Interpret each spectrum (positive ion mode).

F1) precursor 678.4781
[85.101,0.20] = C6H13+;
[87.044,0.17] = C4H7O2+;
[89.060,1.00] = C4H9O2+;
[121.065,0.18] = C8H9O+;
[133.086,0.78] = C6H13O3+;
[147.081,0.13] = C10H11O+;
[165.091,0.11] = C10H13O2+;
[177.112,0.23] = C8H17O4+;
[247.205,0.28] = C17H27O+;
[291.231,0.35] = C19H31O2+
Assignment: Tentatively CCCCCCCCCc1ccc(OCCOCCOCCOCCOCCOCCOCCOCCOCCOCCO)cc1 or a related isomer (C35H64O11, [M+NH4]+). Retention 334 s.
Possible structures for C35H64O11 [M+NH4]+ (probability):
CCCCCCCCCc1ccc(OCCOCCOCCOCCOCCOCCOCCOCCOCCOCCO)cc1 0.18
CCCCCCC(C)(C)c1ccc(OCCOCCOCCOCCOCCOCCOCCOCCOCCOCCO)cc1 0.14
CC(C)CC(C)CC(C)c1ccc(OCCOCCOCCOCCOCCOCCOCCOCCOCCOCCO)cc1 0.06
other 0.62

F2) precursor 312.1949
[164.107,0.37] = C10H14NO+ (loss of C10H12O);
[240.103,0.03] = C15H14NO2+ (loss of C5H12);
[268.133,0.07] = C17H18NO2+ (loss of C3H8);
[269.141,0.14] = C17H19NO2+•;
[270.149,0.05] = C17H20NO2+ (loss of C3H6);
[271.157,0.02];
[284.164,0.05] = C18H22NO2+ (loss of C2H4);
[296.165,0.03] = C19H22NO2+ (loss of CH4);
[297.171,0.07] = C19H23NO2+•;
[312.196,1.00] = C20H26NO2+ precursor
Assignment: Tentatively CC1=CC(=O)C(C(C)C)=CC1=Nc1cc(C(C)C)c(O)cc1C or a related isomer (C20H25NO2, [M+H]+). Retention 330 s.
Possible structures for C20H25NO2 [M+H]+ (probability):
CC1=CC(=O)C(C(C)C)=CC1=Nc1cc(C(C)C)c(O)cc1C 0.41
other 0.59

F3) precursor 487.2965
[263.046,0.47] = C13H12O4P+;
[319.109,0.58] = C17H20O4P+ (loss of C12H24);
[375.172,1.00] = C21H28O4P+ (loss of C8H16);
[431.234,0.18] = C25H36O4P+ (loss of C4H8);
[487.297,0.02] = C29H44O4P+ precursor
Assignment: Tentatively CC(C)(C)c1cc2c(c(C(C)(C)C)c1)OP(=O)(O)Oc1c(cc(C(C)(C)C)cc1C(C)(C)C)C2 (C29H43O4P, [M+H]+). Likely class: Organic phosphoric acids and derivatives. Retention 350 s.
Possible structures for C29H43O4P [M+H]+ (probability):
CC(C)(C)c1cc2c(c(C(C)(C)C)c1)OP(=O)(O)Oc1c(cc(C(C)(C)C)cc1C(C)(C)C)C2 0.54
CC(C)(C)c1ccc2c(C(C)(C)C)c1Cc1c(C(C)(C)C)ccc(c1C(C)(C)C)OP(=O)(O)O2 0.04
COP1(=O)Oc2c(cc(C(C)(C)C)cc2C(C)(C)C)-c2cc(C(C)(C)C)cc(C(C)(C)C)c2O1 0.04
CC(C)(C)c1cc2c(c(C(C)(C)C)c1)Cc1c(cc(C(C)(C)C)cc1C(C)(C)C)OP(=O)(O)O2 0.04
other 0.34

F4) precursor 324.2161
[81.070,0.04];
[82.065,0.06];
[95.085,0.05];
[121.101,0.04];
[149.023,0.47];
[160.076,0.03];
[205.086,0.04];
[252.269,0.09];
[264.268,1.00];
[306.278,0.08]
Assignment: Ion formula probably C18H30NO4+. Some main peaks are unassigned, so the spectrum may be mixed. Retention 330 s.

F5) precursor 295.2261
[79.054,0.19] = C6H7+;
[81.070,0.25] = C6H9+;
[93.070,0.28] = C7H9+;
[95.049,0.22] = C6H7O+;
[95.085,0.16] = C7H11+;
[105.070,0.17] = C8H9+ (loss of C10H22O3);
[107.085,0.23] = C8H11+ (loss of C10H20O3);
[151.112,0.36] = C10H15O+ (loss of C8H16O2);
[161.133,0.21] = C12H17+ (loss of C6H14O3);
[277.216,1.00] = C18H29O2+ (loss of H2O)
Assignment: A weak lead: FA 18:3;O, C18H30O3, [M+H]+. Retention 323 s.

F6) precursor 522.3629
[85.028,0.18] = C4H5O2+;
[97.065,0.05] = C6H9O+;
[104.107,0.07];
[135.117,0.44] = C10H15+;
[140.068,0.06];
[153.127,1.00] = C10H17O+;
[171.138,0.85] = C10H19O2+;
[189.148,0.07] = C10H21O3+;
[241.123,0.31] = C16H17O2+;
[341.267,0.05]
Assignment: [M+NH4]+ of C26H48O9; probably Rha-C10-C10, CCCCCCCC(CC(=O)O)OC(=O)CC(CCCCCCC)OC1OC(C)C(O)C(O)C1O or a near isomer. Retention 331 s.
Possible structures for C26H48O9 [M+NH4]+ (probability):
Rha-C10-C10, CCCCCCCC(CC(=O)O)OC(=O)CC(CCCCCCC)OC1OC(C)C(O)C(O)C1O 0.74
other 0.26

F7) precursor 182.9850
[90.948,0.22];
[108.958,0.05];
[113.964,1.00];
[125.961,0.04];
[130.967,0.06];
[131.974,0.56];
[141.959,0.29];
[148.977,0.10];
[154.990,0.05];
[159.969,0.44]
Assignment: Reads as iron adduct ion (FeC5H7N2O2+). Retention 340 s.

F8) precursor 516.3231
[263.046,0.21];
[319.109,0.41] = C19H15N2O3+ (loss of C13H27N);
[375.172,1.00] = C23H23N2O3+ (loss of C9H19N);
[431.234,0.43] = C27H31N2O3+ (loss of C5H11N);
[487.297,0.23] = C31H39N2O3+ (loss of CH3N)
Assignment: Ion formula probably C32H42N3O3+. A better scan would help confirm this. Retention 354 s.

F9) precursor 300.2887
[81.070,0.11] = C6H9+;
[83.086,0.09] = C6H11+;
[85.101,0.15] = C6H13+;
[95.086,0.18] = C7H11+;
[97.101,0.06] = C7H13+;
[109.101,0.09] = C8H13+ (loss of C10H25NO2);
[123.117,0.05] = C9H15+ (loss of C9H23NO2);
[282.279,0.21] = C18H36NO+ (loss of H2O);
[283.263,0.76] = C18H35O2+ (loss of NH3);
[300.289,1.00] = C18H38NO2+ precursor
Assignment: [M+H]+ of C18H37NO2; probably Palmitoylethanolamide, CCCCCCCCCCCCCCCC(=O)NCCO or a near isomer. Likely class: Organonitrogen compounds. Retention 353 s.
Possible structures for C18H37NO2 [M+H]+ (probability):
Palmitoylethanolamide, CCCCCCCCCCCCCCCC(=O)NCCO 0.76
2-aminoethyl hexadecanoate, CCCCCCCCCCCCCCCC(=O)OCCN 0.04
other 0.20

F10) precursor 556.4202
[81.070,0.09] = C6H9+;
[84.081,0.04];
[102.091,0.21] = C5H12NO+;
[123.117,0.20] = C9H15+;
[145.050,0.10] = C6H9O4+;
[255.232,0.49] = C16H31O2+;
[272.258,0.03];
[312.289,1.00] = C19H38NO2+;
[338.305,0.03];
[556.421,0.47] = C31H58NO7+ precursor
Assignment: Ion C31H58NO7+, likely [M+H]+ of C31H57NO7; structure open. Retention 318 s.
Possible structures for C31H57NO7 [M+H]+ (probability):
CCCCCCCCCCCCCC(=O)OCCN1C(C)(C)CC(OC(=O)CCC(=O)OCCO)CC1(C)C (in silico) 0.18
other 0.82

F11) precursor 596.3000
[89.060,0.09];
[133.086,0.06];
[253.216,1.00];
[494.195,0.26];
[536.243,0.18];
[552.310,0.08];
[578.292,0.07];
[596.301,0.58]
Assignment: Ranked ion formulas (unconfirmed): C37H42NO6+, score 0.70. Under C37H42NO6+: main product ions: 578.292 C37H40NO5+, 552.310 C36H42NO4+, 536.243 C34H34NO5+, 494.195 C31H28NO5+, 253.216 C16H29O2+. Retention 336 s.

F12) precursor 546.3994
[85.101,0.23] = C6H13+;
[89.060,1.00];
[121.065,0.39] = C8H9O+;
[133.086,0.74];
[165.091,0.28] = C10H13O2+;
[177.112,0.20];
[247.206,0.31] = C17H27O+;
[291.232,0.37] = C19H31O2+;
[403.233,0.20] = C20H35O8+ (loss of C9H21N);
[529.373,0.21] = C29H53O8+ (loss of NH3)
Assignment: Tentatively CCCCCCCCCc1ccc(OCCOCCOCCOCCOCCOCCOCCO)cc1 or a related isomer (C29H52O8, [M+NH4]+). Retention 336 s.
Possible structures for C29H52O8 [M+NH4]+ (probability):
CCCCCCCCCc1ccc(OCCOCCOCCOCCOCCOCCOCCO)cc1 0.22
CCCCCCC(C)(C)c1ccc(OCCOCCOCCOCCOCCOCCOCCO)cc1 0.18
other 0.60

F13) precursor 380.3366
[83.086,0.02];
[85.101,0.19] = C6H13+;
[89.060,1.00];
[107.070,0.11] = C4H11O3+;
[133.086,0.47];
[151.096,0.08] = C6H15O4+;
[177.112,0.10];
[195.123,0.53] = C8H19O5+ (loss of C12H27N);
[257.248,0.05];
[363.311,0.48] = C20H43O5+ (loss of NH3)
Assignment: [M+NH4]+ of C20H42O5; probably 3,6,9,12-Tetraoxatetracosan-1-ol, CCCCCCCCCCCCOCCOCCOCCOCCO or a near isomer. Retention 349 s.
Possible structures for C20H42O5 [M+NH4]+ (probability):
3,6,9,12-Tetraoxatetracosan-1-ol, CCCCCCCCCCCCOCCOCCOCCOCCO 0.83
2-[2-[2-[2-(3-methylundecoxy)ethoxy]ethoxy]ethoxy]ethanol, CCCCCCCCC(C)CCOCCOCCOCCOCCO 0.06
other 0.11

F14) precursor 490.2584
[102.091,0.17];
[113.060,0.24] = C6H9O2+;
[123.117,0.06] = C9H15+;
[255.232,0.07];
[312.289,0.12];
[323.128,1.00] = C20H19O4+ (loss of C10H17NO);
[323.258,0.14];
[430.201,0.30] = C27H28NO4+ (loss of C3H8O);
[472.250,0.10] = C30H34NO4+ (loss of H2O);
[473.234,0.08] = C30H33O5+ (loss of NH3)
Assignment: Ion formula probably C30H36NO5+. Retention 335 s.

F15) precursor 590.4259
[85.101,0.20] = C6H13+;
[87.044,0.13] = C4H7O2+;
[89.060,1.00];
[121.065,0.27] = C8H9O+;
[133.086,0.74];
[165.091,0.21] = C10H13O2+;
[177.112,0.21];
[247.206,0.26] = C17H27O+;
[291.231,0.41] = C19H31O2+;
[573.399,0.19] = C31H57O9+ (loss of NH3)
Assignment: Tentatively CCCCCCCCCc1ccc(OCCOCCOCCOCCOCCOCCOCCOCCO)cc1 or a related isomer (C31H56O9, [M+NH4]+). Retention 335 s.
Possible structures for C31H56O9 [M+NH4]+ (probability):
CCCCCCCCCc1ccc(OCCOCCOCCOCCOCCOCCOCCOCCO)cc1 0.30
CCCCCCC(C)(C)c1ccc(OCCOCCOCCOCCOCCOCCOCCOCCO)cc1 0.20
other 0.50

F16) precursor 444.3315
[89.060,0.34];
[119.085,1.00] = C9H11+;
[120.089,0.20];
[121.065,0.25] = C8H9O+;
[133.065,0.07] = C9H9O+;
[133.086,0.19];
[165.091,0.16] = C10H13O2+;
[199.072,0.06];
[315.180,0.57] = C16H27O6+ (*c1ccc(OCCOCCOCCOCCOCCO)cc1);
[427.307,0.14] = C24H43O6+ (loss of NH3)
Assignment: [M+NH4]+ of C24H42O6, probably CC(C)(C)CC(C)(C)c1ccc(OCCOCCOCCOCCOCCO)cc1. Retention 316 s.
Possible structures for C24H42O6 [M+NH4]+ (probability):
CC(C)(C)CC(C)(C)c1ccc(OCCOCCOCCOCCOCCO)cc1 0.73
other 0.27

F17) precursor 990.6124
[263.046,0.13] = C13H12O4P+;
[319.109,0.37] = C17H20O4P+;
[375.172,1.00] = C21H28O4P+;
[431.234,0.47] = C25H36O4P+;
[487.297,0.52]
Assignment: Ion formula probably C58H90NO8P2+. Another ion of the same compound would help confirm this. Retention 350 s.

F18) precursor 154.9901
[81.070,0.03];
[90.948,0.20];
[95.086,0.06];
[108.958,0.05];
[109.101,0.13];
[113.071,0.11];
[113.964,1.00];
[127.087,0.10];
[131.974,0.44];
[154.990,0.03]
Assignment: Reads as inorganic or metal-containing ion. Retention 327 s.

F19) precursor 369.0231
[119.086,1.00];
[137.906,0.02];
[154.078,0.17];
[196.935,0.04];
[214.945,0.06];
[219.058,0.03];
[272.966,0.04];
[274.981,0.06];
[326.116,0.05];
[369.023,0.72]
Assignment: Fragments with one fitting formula: 119.086 C9H11+. Ranked ion formulas (unconfirmed): C18H14BrN2O2+, score 0.41. Retention 338 s.

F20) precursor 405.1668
[83.049,0.31] = C5H7O+;
[133.065,1.00] = C9H9O+;
[233.117,0.51] = C14H17O3+ (loss of C9H9NaO2);
[405.167,0.51] = C23H26NaO5+ precursor
Assignment: Ion formula probably C23H26NaO5+. A better scan would help confirm this. Retention 336 s.
Possible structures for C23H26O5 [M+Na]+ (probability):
COc1ccc(C2CC(=O)c3c(OC)cc(OC)c(CC=C(C)C)c3O2)cc1 0.13
other 0.87

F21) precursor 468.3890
[89.060,1.00];
[107.070,0.03];
[133.086,0.67];
[177.112,0.23];
[195.123,0.05] = C8H19O5+;
[239.149,0.05] = C10H23O6+;
[283.175,0.70] = C12H27O7+ (loss of C12H27N)
Assignment: Ion C24H54NO7+, likely [M+NH4]+ of C24H50O7; structure open. Retention 342 s.
Possible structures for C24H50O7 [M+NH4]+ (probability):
Hexaethylene glycol monododecyl ether, CCCCCCCCCCCCOCCOCCOCCOCCOCCOCCO 0.38
CCCCCCCCCCC(C)OCCOCCOCCOCCOCCOCCO (in silico) 0.05
other 0.57

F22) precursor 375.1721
[263.047,1.00] = C13H12O4P+ (loss of C8H16);
[319.109,0.61] = C17H20O4P+ (loss of C4H8);
[375.172,0.34] = C21H28O4P+ precursor
Assignment: Ion formula probably C21H28O4P+. Retention 353 s.
Possible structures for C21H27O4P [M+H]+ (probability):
CCCCOP(=O)(OCCCC)Oc1cccc2c1Cc1ccccc1-2 (in silico) 0.11
CC(C)(C)c1ccc2c(c1)Cc1cc(C(C)(C)C)ccc1OP(=O)(O)O2 0.05
other 0.84

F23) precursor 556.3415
[85.101,0.14] = C6H13+;
[89.060,0.87];
[133.086,0.51];
[146.060,0.27] = C9H8NO+;
[177.112,0.16];
[230.154,0.12] = C15H20NO+;
[258.148,0.18] = C16H20NO2+;
[514.295,0.07];
[539.415,0.08];
[556.342,1.00] = C29H51NO7P+ precursor
Assignment: Ion formula probably C29H51NO7P+. This spectrum alone may not be enough to confirm it. Retention 343 s.

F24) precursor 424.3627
[89.060,1.00];
[107.070,0.04] = C4H11O3+;
[133.086,0.74];
[151.097,0.09] = C6H15O4+;
[177.112,0.11];
[195.123,0.06] = C8H19O5+;
[239.124,0.03];
[239.149,0.82] = C10H23O6+ (loss of C12H27N);
[355.215,0.05]
Assignment: [M+NH4]+ of C22H46O6; probably Laureth-5, CCCCCCCCCCCCOCCOCCOCCOCCOCCO or a near isomer. Retention 343 s.
Possible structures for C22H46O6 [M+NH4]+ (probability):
Laureth-5, CCCCCCCCCCCCOCCOCCOCCOCCOCCO 0.79
other 0.21

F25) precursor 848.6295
[87.044,0.07] = C4H7O2+;
[99.081,0.10] = C6H11O+;
[101.096,0.13] = C6H13O+;
[105.070,0.10] = C8H9+;
[115.075,0.30] = C6H11O2+;
[117.091,1.00] = C6H13O2+;
[119.086,0.14] = C9H11+;
[175.133,0.39] = C9H19O3+;
[233.175,0.18] = C12H25O4+;
[447.346,0.06] = C28H47O4+
Assignment: [M+NH4]+ of C42H86O15, probably CC(O)COC(C)COC(C)COC(C)COC(C)COC(C)COC(C)COC(C)COC(C)COC(C)COC(C)COC(C)COC(C)COC(C)CO. Retention 320 s.
Possible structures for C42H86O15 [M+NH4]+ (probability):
CC(O)COC(C)COC(C)COC(C)COC(C)COC(C)COC(C)COC(C)COC(C)COC(C)COC(C)COC(C)COC(C)COC(C)CO 0.77
other 0.23

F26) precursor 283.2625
[81.070,0.89] = C6H9+;
[83.086,1.00] = C6H11+;
[95.086,0.96] = C7H11+ (loss of C11H24O2);
[97.101,0.97] = C7H13+ (loss of C11H22O2);
[107.086,0.58] = C8H11+ (loss of C10H24O2);
[121.101,0.79] = C9H13+ (loss of C9H22O2);
[135.117,0.87] = C10H15+ (loss of C8H20O2);
[149.132,0.78] = C11H17+ (loss of C7H18O2);
[163.148,0.57];
[247.242,0.82] = C18H31+ (loss of 2 H2O)
Assignment: Ion C18H35O2+, likely [M+H]+ of C18H34O2; structure open. Likely class: Fatty Acyls. Retention 338 s.

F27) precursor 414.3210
[89.060,0.06];
[97.065,0.38] = C6H9O+;
[119.086,0.26] = C9H11+;
[121.065,0.07] = C8H9O+;
[133.065,1.00] = C9H9O+;
[135.081,0.02];
[165.091,0.05] = C10H13O2+;
[247.133,0.51];
[271.154,0.11] = C14H23O5+ (loss of C9H21N);
[346.241,0.03]
Assignment: Ion C23H44NO5+, likely [M+NH4]+ of C23H40O5; structure open. Likely class: Phenol ethers. Retention 339 s.
Possible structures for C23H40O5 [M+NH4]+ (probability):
nonoxynol 4, CCCCCCCCCc1ccc(OCCOCCOCCOCCO)cc1 0.28
CCCCCCC(C)(C)c1ccc(OCCOCCOCCOCCO)cc1 0.24
other 0.48

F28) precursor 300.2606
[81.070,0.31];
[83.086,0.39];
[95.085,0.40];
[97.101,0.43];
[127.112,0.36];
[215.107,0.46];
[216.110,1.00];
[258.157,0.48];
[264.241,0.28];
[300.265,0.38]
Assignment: Ion formula probably C18H35O3+. The selected precursor is its M+1 isotope peak. Retention 345 s.

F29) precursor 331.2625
[81.070,0.28] = C6H9+;
[91.054,0.37] = C7H7+;
[93.070,0.17] = C7H9+;
[95.086,0.21] = C7H11+;
[105.070,0.42] = C8H9+;
[119.086,0.34] = C9H11+;
[131.086,0.31] = C10H11+;
[133.101,0.26] = C10H13+ (loss of C12H22O2);
[145.101,0.19] = C11H13+ (loss of C11H22O2);
[331.263,1.00] = C22H35O2+ precursor
Assignment: Ion C22H35O2+, likely [M+H]+ of C22H34O2; structure open. Likely class: Fatty Acyls. Retention 341 s.

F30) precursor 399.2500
[83.086,0.10] = C6H11+;
[101.096,0.14] = C6H13O+ (*CCOCCCC);
[119.086,1.00] = C9H11+;
[120.089,0.68];
[121.092,0.16];
[154.078,0.21] = C12H10+•;
[199.073,0.37] = C6H16O5P+;
[276.983,0.10];
[299.161,0.16] = C12H28O6P+ (*OP(=O)(OCCOCCCC)OCCOCCCC);
[371.023,0.47]
Assignment: [M+H]+ of C18H39O7P, probably Tri(butoxyethyl)phosphate, CCCCOCCOP(=O)(OCCOCCCC)OCCOCCCC. Retention 321 s.
Possible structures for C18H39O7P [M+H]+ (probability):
Tri(butoxyethyl)phosphate, CCCCOCCOP(=O)(OCCOCCCC)OCCOCCCC 0.79
other 0.21

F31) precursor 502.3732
[85.101,0.22] = C6H13+;
[89.060,1.00];
[121.065,0.53] = C8H9O+;
[133.086,0.69];
[165.091,0.48] = C10H13O2+;
[177.112,0.18];
[247.206,0.25] = C17H27O+;
[291.231,0.42];
[359.207,0.57] = C18H31O7+ (loss of C9H21N);
[485.347,0.34] = C27H49O7+ (loss of NH3)
Assignment: Tentatively CCCCCCCCCc1ccc(OCCOCCOCCOCCOCCOCCO)cc1 or a related isomer (C27H48O7, [M+NH4]+). Retention 337 s.
Possible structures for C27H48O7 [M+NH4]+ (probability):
CCCCCCC(C)(C)c1ccc(OCCOCCOCCOCCOCCOCCO)cc1 0.21
CCCCCCCCCc1ccc(OCCOCCOCCOCCOCCOCCO)cc1 0.14
other 0.65

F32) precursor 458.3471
[85.101,0.20] = C6H13+;
[89.060,0.71];
[119.086,0.20] = C9H11+;
[121.065,0.68] = C8H9O+;
[133.086,0.60];
[165.091,0.47] = C10H13O2+;
[209.117,0.18] = C12H17O3+;
[291.232,0.21];
[315.180,1.00] = C16H27O6+ (loss of C9H21N);
[441.322,0.22] = C25H45O6+ (loss of NH3)
Assignment: Tentatively CCCCCCCCCc1ccc(OCCOCCOCCOCCOCCO)cc1 or a related isomer (C25H44O6, [M+NH4]+). Retention 337 s.
Possible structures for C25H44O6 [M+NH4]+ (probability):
CCCCCCC(C)(C)c1ccc(OCCOCCOCCOCCOCCO)cc1 0.28
CCCCCCCCCc1ccc(OCCOCCOCCOCCOCCO)cc1 0.14
other 0.58

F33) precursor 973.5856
[263.046,0.25] = C13H12O4P+;
[319.109,0.47] = C17H20O4P+;
[375.171,1.00] = C21H28O4P+;
[431.234,0.38];
[487.297,0.15]
Assignment: Ion formula probably C58H87O8P2+. Retention 350 s.
Possible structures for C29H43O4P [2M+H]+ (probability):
CC(C)(C)c1cc2c(c(C(C)(C)C)c1)OP(=O)(O)Oc1c(cc(C(C)(C)C)cc1C(C)(C)C)C2 0.30
other 0.70

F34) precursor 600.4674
[89.060,1.00] = C4H9O2+;
[94.945,0.05];
[133.086,0.58] = C6H13O3+;
[145.037,0.04];
[177.112,0.21] = C8H17O4+;
[205.849,0.05];
[230.159,0.05];
[356.062,0.05];
[415.255,0.09] = C18H39O10+ (loss of C12H27N)
Assignment: [M+NH4]+ of C30H62O10; probably Polidocanol, CCCCCCCCCCCCOCCOCCOCCOCCOCCOCCOCCOCCOCCO or a near isomer. Likely class: Organooxygen compounds. Retention 340 s.
Possible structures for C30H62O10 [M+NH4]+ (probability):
Polidocanol, CCCCCCCCCCCCOCCOCCOCCOCCOCCOCCOCCOCCOCCO 0.86
other 0.14

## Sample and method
Organism: Homo sapiens
MS platform: Q Exactive
Run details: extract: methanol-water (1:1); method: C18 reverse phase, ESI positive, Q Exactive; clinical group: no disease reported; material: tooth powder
Project: phase2 1000 teeth
